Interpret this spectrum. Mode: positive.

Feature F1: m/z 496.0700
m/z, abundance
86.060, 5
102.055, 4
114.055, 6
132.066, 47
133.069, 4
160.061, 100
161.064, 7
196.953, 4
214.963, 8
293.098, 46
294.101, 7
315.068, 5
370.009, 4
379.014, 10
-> By mass alone: 160.061 C6H10NO4+, 132.066 C5H10NO3+, 114.055 C5H8NO2+, 86.060 C4H8NO+. tR 27 s.

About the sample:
Organism or sample type: Mus musculus
MS platform: Q Exactive
Material: blood plasma
Time: 10 weeks
Data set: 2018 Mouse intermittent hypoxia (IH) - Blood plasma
